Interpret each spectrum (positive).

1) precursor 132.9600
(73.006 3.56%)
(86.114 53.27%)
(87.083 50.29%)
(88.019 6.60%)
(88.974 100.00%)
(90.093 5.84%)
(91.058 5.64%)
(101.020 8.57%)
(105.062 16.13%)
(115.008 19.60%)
Likely inorganic or metal-containing ion. This scan alone may not settle the call. Estimated probability 0.78. Eluted at 339 s.

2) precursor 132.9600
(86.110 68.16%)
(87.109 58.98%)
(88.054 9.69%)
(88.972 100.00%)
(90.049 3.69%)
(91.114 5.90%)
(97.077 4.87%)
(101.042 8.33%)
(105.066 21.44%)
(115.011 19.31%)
Likely inorganic or metal-containing ion. This scan alone may not settle the call. Estimated probability 0.78. Eluted at 338 s.

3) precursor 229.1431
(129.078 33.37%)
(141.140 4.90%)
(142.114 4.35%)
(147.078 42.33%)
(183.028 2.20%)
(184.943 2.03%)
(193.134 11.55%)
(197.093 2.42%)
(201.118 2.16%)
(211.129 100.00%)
Best ion formula, uncertain: C12H21O4+. This scan alone may not settle the call. Eluted at 342 s.

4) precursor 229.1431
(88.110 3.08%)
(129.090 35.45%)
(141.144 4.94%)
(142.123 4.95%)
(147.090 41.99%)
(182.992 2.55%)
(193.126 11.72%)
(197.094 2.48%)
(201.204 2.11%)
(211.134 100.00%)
Best ion formula, uncertain: C12H21O4+. Estimated probability 0.57. Eluted at 341 s.
Peak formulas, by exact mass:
  211.134: C12H19O3+
  129.090: C7H13O2+

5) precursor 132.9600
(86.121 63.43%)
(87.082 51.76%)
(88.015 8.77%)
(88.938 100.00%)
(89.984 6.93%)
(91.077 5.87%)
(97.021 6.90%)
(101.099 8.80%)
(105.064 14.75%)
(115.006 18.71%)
Likely inorganic or metal-containing ion. This scan alone may not settle the call. Estimated probability 0.78. Eluted at 340 s.

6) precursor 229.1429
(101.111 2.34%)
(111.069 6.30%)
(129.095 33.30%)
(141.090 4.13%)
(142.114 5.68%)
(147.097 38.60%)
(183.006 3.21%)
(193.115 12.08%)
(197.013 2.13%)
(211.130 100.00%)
Best ion formula, uncertain: C12H21O4+. This scan alone may not settle the call. Eluted at 339 s.

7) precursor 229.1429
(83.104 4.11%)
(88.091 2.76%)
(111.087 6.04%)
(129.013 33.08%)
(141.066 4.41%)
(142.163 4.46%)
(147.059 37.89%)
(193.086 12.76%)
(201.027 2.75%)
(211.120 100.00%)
Best ion formula, uncertain: C12H21O4+. This scan alone may not settle the call. Some main peaks are unassigned, so the spectrum may be mixed. Eluted at 340 s.

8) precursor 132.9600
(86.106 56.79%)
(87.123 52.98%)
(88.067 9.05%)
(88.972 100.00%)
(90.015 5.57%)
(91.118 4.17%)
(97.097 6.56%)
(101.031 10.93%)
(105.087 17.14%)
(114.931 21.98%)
Likely inorganic or metal-containing ion. This scan alone may not settle the call. Estimated probability 0.78. Eluted at 341 s.

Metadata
Organism or sample type: Homo sapiens
Mass spectrometer: LTQ Orbitrap Velos (Thermo Scientific)
Study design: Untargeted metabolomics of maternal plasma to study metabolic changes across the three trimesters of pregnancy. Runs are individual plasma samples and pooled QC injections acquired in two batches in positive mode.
Run details: material: maternal plasma
Data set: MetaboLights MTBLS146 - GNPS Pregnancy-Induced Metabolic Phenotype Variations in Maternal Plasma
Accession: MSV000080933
